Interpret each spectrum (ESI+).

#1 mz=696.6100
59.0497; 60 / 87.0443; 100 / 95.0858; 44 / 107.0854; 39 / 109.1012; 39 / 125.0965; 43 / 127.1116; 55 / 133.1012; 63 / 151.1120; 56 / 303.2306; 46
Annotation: Fragments with one fitting formula: 151.1120 C10H15O+, 109.1012 C8H13+, 107.0854 C8H11+, 95.0858 C7H11+, 87.0443 C4H7O2+, 59.0497 C3H7O+. Formula candidates: C42H82NO6+ (score 0.40, explains 100%). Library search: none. Elutes at 7.5 min.

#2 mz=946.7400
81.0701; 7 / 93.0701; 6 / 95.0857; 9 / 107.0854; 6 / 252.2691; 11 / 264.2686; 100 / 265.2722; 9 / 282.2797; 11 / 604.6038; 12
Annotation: Fragments with one fitting formula: 107.0854 C8H11+, 95.0857 C7H11+, 93.0701 C7H9+, 81.0701 C6H9+. Formula: undetermined. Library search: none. Elutes at 7.5 min.

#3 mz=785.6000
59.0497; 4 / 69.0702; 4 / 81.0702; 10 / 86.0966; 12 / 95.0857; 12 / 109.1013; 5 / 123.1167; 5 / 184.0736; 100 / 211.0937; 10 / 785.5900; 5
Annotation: Fragments with one fitting formula: 123.1167 C9H15+, 109.1013 C8H13+, 95.0857 C7H11+, 86.0966 C5H12N+, 81.0702 C6H9+. Formula: undetermined. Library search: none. Elutes at 7.6 min.

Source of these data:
Sample origin: Homo sapiens
MS platform: Q Exactive
Material: arm skin
Method: C18 positive ESI, Q Exactive
Clinical group: healthy
Extract: ethanol-water (9:1)
Data set: Amerindians UrbanizationGradient
MassIVE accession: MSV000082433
